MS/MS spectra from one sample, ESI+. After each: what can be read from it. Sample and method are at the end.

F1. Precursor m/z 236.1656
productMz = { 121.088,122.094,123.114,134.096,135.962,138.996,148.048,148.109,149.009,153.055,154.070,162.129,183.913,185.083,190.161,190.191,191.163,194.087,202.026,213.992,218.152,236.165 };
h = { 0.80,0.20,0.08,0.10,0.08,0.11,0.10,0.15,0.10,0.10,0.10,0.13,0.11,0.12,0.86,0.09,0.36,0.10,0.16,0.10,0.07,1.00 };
annotation = ["C8H11N+•","","","C9H12N+","","","","","","","","C11H16N+ loss of C3H6O2","","","C13H20N+ loss of CH2O2","","","","","","","C14H22NO2+ (precursor)"]
What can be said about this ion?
C14H22NO2+; most likely C14H21NO2 as [M+H]+. No structure assigned. Class: Carboxylic acids and derivatives. (p = 0.77). Retention 3.9 min.
Chance of each structure for C14H21NO2 [M+H]+: 2-(4-ethylanilino)-4-methylpentanoic acid, CCc1ccc(NC(CC(C)C)C(=O)O)cc1 0.13; none of these 0.87

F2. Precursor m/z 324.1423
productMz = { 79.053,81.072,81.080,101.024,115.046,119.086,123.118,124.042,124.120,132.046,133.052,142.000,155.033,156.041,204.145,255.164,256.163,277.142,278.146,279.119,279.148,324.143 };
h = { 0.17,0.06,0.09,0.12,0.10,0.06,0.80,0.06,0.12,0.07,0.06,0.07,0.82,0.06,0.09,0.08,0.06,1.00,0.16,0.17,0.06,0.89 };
annotation = ["C6H7+","","","C4H5O3+","","C9H11+","C9H15+","","","C8H6NO+","","","","","","","","","","C13H20NaO5+ loss of CH3NO","","C14H23NNaO6+ (precursor)"]
Which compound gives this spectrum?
C14H23NNaO6+; most likely C14H23NO6 as [M+Na]+. No structure assigned. Class: Fatty Acyls. (p = 0.91). Retention 3.9 min.

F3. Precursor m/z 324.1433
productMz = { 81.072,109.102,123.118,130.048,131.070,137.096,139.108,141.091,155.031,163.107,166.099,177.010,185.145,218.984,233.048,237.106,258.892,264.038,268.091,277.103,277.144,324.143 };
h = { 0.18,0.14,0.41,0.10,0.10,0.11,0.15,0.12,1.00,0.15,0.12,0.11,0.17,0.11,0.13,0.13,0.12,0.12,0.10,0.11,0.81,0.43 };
annotation = ["","C8H13+","C9H15+","C3H9NNaO3+","C6H11O3+","C9H13O+","","C8H13O2+","C5H8NaO4+","","C10H14O2+•","","","","","","","","","C13H18NaO5+ loss of CH5NO","","C14H23NNaO6+ (precursor)"]
Best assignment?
C14H23NNaO6+; most likely C14H23NO6 as [M+Na]+. No structure assigned. Class: Fatty Acyls. A better scan would help confirm this. (p = 0.89). Retention 3.9 min.

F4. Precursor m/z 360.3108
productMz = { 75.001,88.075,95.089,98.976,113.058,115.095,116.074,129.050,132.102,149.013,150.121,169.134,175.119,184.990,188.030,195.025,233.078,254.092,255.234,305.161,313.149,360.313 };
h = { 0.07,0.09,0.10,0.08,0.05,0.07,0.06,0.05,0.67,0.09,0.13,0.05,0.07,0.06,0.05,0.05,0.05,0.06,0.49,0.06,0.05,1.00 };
annotation = ["","C4H10NO+","","","","","","","C6H14NO2+","","","","","","","","","","C16H31O2+","","","C20H42NO4+ (precursor)"]
What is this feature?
C20H42NO4+; most likely C20H41NO4 as [M+H]+. No structure assigned. (p = 0.77). Retention 4.0 min.
Chance of each structure: 2-[bis(2-hydroxyethyl)amino]ethyl tetradecanoate, CCCCCCCCCCCCCC(=O)OCCN(CCO)CCO as [M+H]+ 0.19; 6-oxo-6-tetradecan-7-yloxyhexanoic acid, CCCCCCCC(CCCCCC)OC(=O)CCCCC(=O)O as [M+NH4]+ 0.04; none of these 0.77

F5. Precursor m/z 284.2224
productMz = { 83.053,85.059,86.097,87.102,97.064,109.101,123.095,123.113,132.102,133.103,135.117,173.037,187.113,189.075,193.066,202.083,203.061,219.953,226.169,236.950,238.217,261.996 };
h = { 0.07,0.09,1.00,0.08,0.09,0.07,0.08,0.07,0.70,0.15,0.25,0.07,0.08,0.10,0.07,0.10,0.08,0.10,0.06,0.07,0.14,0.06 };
annotation = ["","","C5H12N+","","","C8H13+","","","C6H14NO2+","","C10H15+","","","","","","","","","","C15H28NO+ loss of CH2O2",""]
Which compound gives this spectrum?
C16H30NO3+; most likely C16H29NO3 as [M+H]+. No structure assigned. Class: Carboxylic acids and derivatives. (p = 0.83). Retention 4.0 min.

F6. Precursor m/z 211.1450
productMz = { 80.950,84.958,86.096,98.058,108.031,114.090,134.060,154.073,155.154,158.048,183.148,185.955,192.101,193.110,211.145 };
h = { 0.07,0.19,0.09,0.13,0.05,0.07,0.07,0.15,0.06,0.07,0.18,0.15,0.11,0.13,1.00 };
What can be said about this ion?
Ion formula C11H19N2O2+; adduct and structure open. A better scan would help confirm this. Retention 4.0 min.

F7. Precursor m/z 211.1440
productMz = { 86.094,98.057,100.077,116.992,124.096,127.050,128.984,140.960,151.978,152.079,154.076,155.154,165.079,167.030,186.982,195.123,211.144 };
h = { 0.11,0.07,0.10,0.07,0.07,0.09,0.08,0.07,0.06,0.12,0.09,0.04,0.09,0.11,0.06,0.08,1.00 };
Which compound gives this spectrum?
Best ion formula, uncertain: C11H19N2O2+. Retention 4.0 min.

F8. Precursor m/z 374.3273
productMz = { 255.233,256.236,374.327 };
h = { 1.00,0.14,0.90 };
annotation = ["C16H31O2+","","C21H44NO4+ (precursor)"]
Which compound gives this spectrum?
[M]+ of C21H44NO4; a weak lead is bis(2-hydroxyethyl)-methyl-(2-tetradecanoyloxyethyl)azanium, CCCCCCCCCCCCCC(=O)OCC[N+](C)(CCO)CCO or something close to it. (p = 0.60). Retention 4.1 min.
Chance of each structure for C21H44NO4 [M]+: bis(2-hydroxyethyl)-methyl-(2-tetradecanoyloxyethyl)azanium, CCCCCCCCCCCCCC(=O)OCC[N+](C)(CCO)CCO 0.60; none of these 0.40

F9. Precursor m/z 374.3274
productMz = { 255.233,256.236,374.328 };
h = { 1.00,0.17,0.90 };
annotation = ["C16H31O2+","","C21H44NO4+ (precursor)"]
Which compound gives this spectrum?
[M]+ of C21H44NO4; probably bis(2-hydroxyethyl)-methyl-(2-tetradecanoyloxyethyl)azanium, CCCCCCCCCCCCCC(=O)OCC[N+](C)(CCO)CCO or a near isomer. (p = 0.73). Retention 4.1 min.
Chance of each structure for C21H44NO4 [M]+: bis(2-hydroxyethyl)-methyl-(2-tetradecanoyloxyethyl)azanium, CCCCCCCCCCCCCC(=O)OCC[N+](C)(CCO)CCO 0.73; none of these 0.27

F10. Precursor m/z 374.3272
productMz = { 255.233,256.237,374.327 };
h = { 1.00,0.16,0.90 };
annotation = ["C16H31O2+","","C21H44NO4+ (precursor)"]
What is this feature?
[M]+ of C21H44NO4; a weak lead is bis(2-hydroxyethyl)-methyl-(2-tetradecanoyloxyethyl)azanium, CCCCCCCCCCCCCC(=O)OCC[N+](C)(CCO)CCO or something close to it. (p = 0.60). Retention 4.1 min.
Chance of each structure for C21H44NO4 [M]+: bis(2-hydroxyethyl)-methyl-(2-tetradecanoyloxyethyl)azanium, CCCCCCCCCCCCCC(=O)OCC[N+](C)(CCO)CCO 0.60; none of these 0.40

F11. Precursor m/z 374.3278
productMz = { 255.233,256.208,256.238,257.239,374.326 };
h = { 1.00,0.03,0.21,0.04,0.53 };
annotation = ["C16H31O2+","","","","C21H44NO4+ (precursor)"]
Annotation?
Best ion formula, uncertain: C21H44NO4+. A better scan would help confirm this. (p = 0.77). Retention 4.1 min.

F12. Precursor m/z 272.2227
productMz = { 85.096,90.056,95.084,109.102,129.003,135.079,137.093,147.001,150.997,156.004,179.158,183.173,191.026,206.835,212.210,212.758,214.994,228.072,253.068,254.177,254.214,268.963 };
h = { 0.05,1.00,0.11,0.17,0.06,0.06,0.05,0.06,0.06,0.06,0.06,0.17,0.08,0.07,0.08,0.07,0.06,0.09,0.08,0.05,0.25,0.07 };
annotation = ["","C3H8NO2+","","C8H13+","","","","","","","","","","","","","","","","","",""]
What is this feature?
C15H30NO3+; most likely C15H29NO3 as [M+H]+. No structure assigned. Class: Carboxylic acids and derivatives. (p = 0.84). Retention 4.2 min.

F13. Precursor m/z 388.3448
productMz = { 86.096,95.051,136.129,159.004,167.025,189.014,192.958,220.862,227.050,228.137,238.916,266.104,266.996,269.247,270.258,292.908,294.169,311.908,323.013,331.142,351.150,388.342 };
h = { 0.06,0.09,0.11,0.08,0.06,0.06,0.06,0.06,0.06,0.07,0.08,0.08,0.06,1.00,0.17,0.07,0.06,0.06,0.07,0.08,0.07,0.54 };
annotation = ["C5H12N+","","","","","","","","","","","","","C17H33O2+","","","","","","","","C22H46NO4+ (precursor)"]
Annotation?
Best ion formula, uncertain: C22H46NO4+. A better scan would help confirm this. (p = 0.60). Retention 4.3 min.

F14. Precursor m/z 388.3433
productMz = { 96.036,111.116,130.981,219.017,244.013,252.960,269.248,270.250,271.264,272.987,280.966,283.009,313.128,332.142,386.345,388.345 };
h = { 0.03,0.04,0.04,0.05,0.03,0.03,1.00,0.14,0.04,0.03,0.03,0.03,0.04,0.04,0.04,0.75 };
annotation = ["","","","","","","C17H33O2+","","C17H35O2+","","","","","","","C22H46NO4+ (precursor)"]
Best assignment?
Best ion formula, uncertain: C22H46NO4+. A better scan would help confirm this. (p = 0.73). Retention 4.4 min.

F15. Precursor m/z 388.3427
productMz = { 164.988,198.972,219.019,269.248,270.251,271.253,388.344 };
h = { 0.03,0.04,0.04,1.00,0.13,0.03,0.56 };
annotation = ["","","","C17H33O2+","","","C22H46NO4+ (precursor)"]
What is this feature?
Best ion formula, uncertain: C22H46NO4+. A better scan would help confirm this. (p = 0.74). Retention 4.4 min.

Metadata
Source given for the study: Homo sapiens
Mass spectrometer: maXis
Preparation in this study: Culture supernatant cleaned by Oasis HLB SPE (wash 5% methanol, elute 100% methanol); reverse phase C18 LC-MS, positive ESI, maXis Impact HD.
Sample: medium: tryptic soy broth; extract: SPE, 100% methanol elution; material: culture supernatant; method: C18 reverse phase, positive ESI, maXis Impact HD; setting: anaerobic
Data set: HMP cultures full set
Tags: bacteria, cultures, gut
Accession: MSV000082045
